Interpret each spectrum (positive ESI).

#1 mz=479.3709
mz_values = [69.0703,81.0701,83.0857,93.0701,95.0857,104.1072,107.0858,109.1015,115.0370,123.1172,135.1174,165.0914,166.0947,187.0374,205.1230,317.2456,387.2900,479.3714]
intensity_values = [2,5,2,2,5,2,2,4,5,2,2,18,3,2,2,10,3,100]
By mass alone: 135.1174 C10H15+, 123.1172 C9H15+, 109.1015 C8H13+, 107.0858 C8H11+, 104.1072 C5H14NO+, 95.0857 C7H11+, 93.0701 C7H9+, 83.0857 C6H11+, 81.0701 C6H9+, 69.0703 C5H9+. RT = 5.5 min

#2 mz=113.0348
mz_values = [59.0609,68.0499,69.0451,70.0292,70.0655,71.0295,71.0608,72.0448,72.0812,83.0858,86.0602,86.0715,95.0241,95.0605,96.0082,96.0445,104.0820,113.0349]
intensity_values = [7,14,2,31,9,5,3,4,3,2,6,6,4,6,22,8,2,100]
Ion C4H5N2O2+, likely [M+H]+ of C4H4N2O2; structure open. RT = 5.5 min

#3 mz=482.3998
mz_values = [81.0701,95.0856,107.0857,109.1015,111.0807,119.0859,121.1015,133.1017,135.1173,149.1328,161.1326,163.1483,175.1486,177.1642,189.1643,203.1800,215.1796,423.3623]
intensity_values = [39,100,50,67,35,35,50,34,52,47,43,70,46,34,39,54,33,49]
annotation = ["C6H9+","C7H11+","C8H11+","C8H13+","C7H11O+","C9H11+","C9H13+","C10H13+","C10H15+","C11H17+","C12H17+","C12H19+","C13H19+","C13H21+","C14H21+","C15H23+","C16H23+","C30H47O+ (loss of C2H5NO)"]
Ion formula probably C32H52NO2+. Another ion of the same compound would help confirm this. RT = 5.5 min

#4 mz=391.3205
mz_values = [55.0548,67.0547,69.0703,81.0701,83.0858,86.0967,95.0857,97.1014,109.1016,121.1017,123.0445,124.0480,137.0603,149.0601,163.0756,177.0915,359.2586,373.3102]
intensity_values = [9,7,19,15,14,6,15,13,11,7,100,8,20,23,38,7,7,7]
annotation = ["C4H7+","C5H7+","C5H9+","C6H9+","C6H11+","","C7H11+","C7H13+","C8H13+","C9H13+","C7H7O2+","","C8H9O2+","C9H9O2+","C10H11O2+","C11H13O2+","","C25H41O2+ (loss of H2O)"]
Ion C25H43O3+, likely [M+H]+ of C25H42O3; structure open. RT = 5.5 min

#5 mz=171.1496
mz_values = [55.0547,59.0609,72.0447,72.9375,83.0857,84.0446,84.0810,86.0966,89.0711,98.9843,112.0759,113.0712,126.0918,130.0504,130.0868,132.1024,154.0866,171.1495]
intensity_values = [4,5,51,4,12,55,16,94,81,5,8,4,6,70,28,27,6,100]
annotation = ["C4H7+ (loss of C5H12N2O)","C2H7N2+ (loss of C7H12O)","C3H6NO+ (loss of C6H13N)","","C6H11+ (loss of C3H8N2O)","C4H6NO+ (loss of C5H13N)","C5H10N+ (loss of C4H9NO)","C5H12N+ (loss of C4H7NO)","C3H9N2O+ (loss of C6H10)","","C6H10NO+ (loss of C3H9N)","C5H9N2O+ (loss of C4H10)","C7H12NO+ (loss of C2H7N)","","","","","C9H19N2O+ (precursor)"]
Ion C9H19N2O+, likely [M+H]+ of C9H18N2O; structure open. RT = 5.5 min.
Ranked candidates for C9H18N2O [M+H]+: 43% 3-Cyclohexyl-1,1-dimethylurea, CN(C)C(=O)NC1CCCCC1 | 57% not listed

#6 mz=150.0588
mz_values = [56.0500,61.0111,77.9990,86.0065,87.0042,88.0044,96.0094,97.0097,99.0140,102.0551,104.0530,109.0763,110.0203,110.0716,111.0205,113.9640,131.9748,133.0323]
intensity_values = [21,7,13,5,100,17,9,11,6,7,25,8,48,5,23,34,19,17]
Composition C5H12NO2S+; not identified further. Some main peaks are unassigned, so the spectrum may be mixed. RT = 5.5 min

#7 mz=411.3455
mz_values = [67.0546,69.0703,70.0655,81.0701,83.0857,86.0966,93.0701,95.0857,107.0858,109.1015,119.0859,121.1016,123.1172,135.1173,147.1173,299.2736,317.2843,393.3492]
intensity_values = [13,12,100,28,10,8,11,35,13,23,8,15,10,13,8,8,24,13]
By mass alone: 147.1173 C11H15+, 135.1173 C10H15+, 123.1172 C9H15+, 121.1016 C9H13+, 119.0859 C9H11+, 109.1015 C8H13+, 107.0858 C8H11+, 95.0857 C7H11+, 93.0701 C7H9+, 86.0966 C5H12N+, 83.0857 C6H11+, 81.0701 C6H9+, 70.0655 C4H8N+, 69.0703 C5H9+, 67.0546 C5H7+. Commonly read as 70.0655 (proline immonium), though other structures fit. RT = 5.5 min

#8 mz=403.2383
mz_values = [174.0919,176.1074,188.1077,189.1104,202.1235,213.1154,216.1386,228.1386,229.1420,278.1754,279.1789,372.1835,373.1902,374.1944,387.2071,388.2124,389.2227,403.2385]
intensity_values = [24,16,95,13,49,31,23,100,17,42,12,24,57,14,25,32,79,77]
Candidate ion formulas, none certain: C26H31N2O2+ (65% of fragment height). Assuming C26H31N2O2+: assigned ions: 389.2227 C25H29N2O2+, 387.2071 C25H27N2O2+, 228.1386 C15H18NO+, 216.1386 C14H18NO+, 202.1235 C13H16NO+, 188.1077 C12H14NO+, 176.1074 C11H14NO+, 174.0919 C11H12NO+. RT = 5.5 min

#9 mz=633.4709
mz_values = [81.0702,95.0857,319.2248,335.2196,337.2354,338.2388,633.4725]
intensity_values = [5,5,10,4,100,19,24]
annotation = ["C6H9+","C7H11+","C18H32NaO3+","C18H32NaO4+","C18H34NaO4+","","C36H66NaO7+ (precursor)"]
Ion formula probably C36H66NaO7+. RT = 5.6 min.
Ranked candidates for C36H66O7 [M+Na]+: 6% CCCCCC=CCC(O)C(O)CCCCCCCC(=O)OC(CCCCCCCC(=O)O)C(O)CC=CCCCCC (in silico) | 3% CCCCCC=CCC(O)C(O)CCCCCCCC(=O)OC(CC=CCCCCC)C(O)CCCCCCCC(=O)O (in silico) | 3% CCCCCCC(O)CC=CCCCCCCC(O)C(=O)OC(CCCCCCC=CCC(O)CCCCCC)C(=O)O (in silico) | 88% not listed

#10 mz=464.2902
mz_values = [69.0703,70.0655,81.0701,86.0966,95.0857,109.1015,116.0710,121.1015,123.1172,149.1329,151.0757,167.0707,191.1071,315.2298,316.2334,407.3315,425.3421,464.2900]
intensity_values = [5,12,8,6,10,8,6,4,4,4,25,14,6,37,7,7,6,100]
By mass alone: 149.1329 C11H17+, 123.1172 C9H15+, 121.1015 C9H13+, 116.0710 C5H10NO2+, 109.1015 C8H13+, 95.0857 C7H11+, 86.0966 C5H12N+, 81.0701 C6H9+, 70.0655 C4H8N+, 69.0703 C5H9+. Commonly read as 86.0966 (leucine or isoleucine immonium), 70.0655 (proline immonium), though other structures fit. RT = 5.6 min

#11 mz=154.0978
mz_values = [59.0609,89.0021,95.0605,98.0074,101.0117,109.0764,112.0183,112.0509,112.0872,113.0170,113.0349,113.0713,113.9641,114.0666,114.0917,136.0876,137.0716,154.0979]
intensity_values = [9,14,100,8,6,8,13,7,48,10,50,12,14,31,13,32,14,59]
annotation = ["C2H7N2+ (loss of C5H5NO)","","C5H7N2+ (loss of C2H5NO)","","","C6H9N2+ (loss of CH3NO)","","C4H6N3O+ (loss of C3H6)","C5H10N3+ (loss of C2H2O)","","","C5H9N2O+ (loss of C2H3N)","","C4H8N3O+ (loss of C3H4)","C6H12NO+ (loss of CN2)","C7H10N3+ (loss of H2O)","C7H9N2O+ (loss of NH3)","C7H12N3O+ (precursor)"]
Tentatively N-Acetylhistamine, CC(=O)NCCc1c[nH]cn1 or a related isomer (C7H11N3O, [M+H]+). RT = 5.6 min.
Ranked candidates for C7H11N3O [M+H]+: 46% N-Acetylhistamine, CC(=O)NCCc1c[nH]cn1 | 54% not listed

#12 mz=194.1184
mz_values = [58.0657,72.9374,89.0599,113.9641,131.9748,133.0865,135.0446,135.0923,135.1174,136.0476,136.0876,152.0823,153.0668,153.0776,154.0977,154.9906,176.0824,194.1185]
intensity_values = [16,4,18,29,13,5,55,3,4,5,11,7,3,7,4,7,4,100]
annotation = ["C3H8N+ (loss of C8H8O2)","","","","","","C8H7O2+ (loss of C3H9N)","","C10H15+ (loss of CHNO2)","","","","","","","","","C11H16NO2+ (precursor)"]
Ion formula probably C11H16NO2+. RT = 5.6 min

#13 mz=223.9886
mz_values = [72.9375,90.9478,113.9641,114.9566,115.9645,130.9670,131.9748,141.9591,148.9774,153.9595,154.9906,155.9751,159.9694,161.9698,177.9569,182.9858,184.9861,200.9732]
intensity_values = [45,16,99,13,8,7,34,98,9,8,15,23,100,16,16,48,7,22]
Likely inorganic or metal-containing ion. RT = 5.6 min

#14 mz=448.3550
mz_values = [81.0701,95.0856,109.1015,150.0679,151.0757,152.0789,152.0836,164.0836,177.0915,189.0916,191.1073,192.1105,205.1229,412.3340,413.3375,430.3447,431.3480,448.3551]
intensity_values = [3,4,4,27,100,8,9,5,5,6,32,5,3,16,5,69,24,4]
Candidate ion formulas, none certain: C24H51NO4P+ (79% of fragment height); C26H46N3O3+ (79% of fragment height). Losses from the precursor: H2O to 430.3447, 2 H2O to 412.3340. RT = 5.6 min

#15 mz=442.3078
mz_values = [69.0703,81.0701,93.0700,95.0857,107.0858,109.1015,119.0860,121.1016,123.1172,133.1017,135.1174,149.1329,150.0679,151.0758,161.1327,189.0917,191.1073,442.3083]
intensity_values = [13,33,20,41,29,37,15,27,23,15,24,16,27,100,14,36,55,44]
Candidate ion formulas, none certain: C26H40N3O3+ (100% of fragment height). The first would be C26H39N3O3 as [M+H]+. Assuming C26H40N3O3+: assigned ions: 191.1073 C12H15O2+, 189.0917 C12H13O2+, 161.1327 C12H17+, 151.0758 C9H11O2+, 149.1329 C11H17+, 135.1174 C10H15+, 133.1017 C10H13+, 123.1172 C9H15+, 121.1016 C9H13+, 119.0860 C9H11+, 109.1015 C8H13+, 107.0858 C8H11+, 95.0857 C7H11+, 93.0700 C7H9+, 81.0701 C6H9+, 69.0703 C5H9+. RT = 5.6 min

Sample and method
Source: Mus musculus
Acquired on: Q Exactive
Material: feces
Data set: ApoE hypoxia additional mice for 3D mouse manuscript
Keywords: bile acids, murine
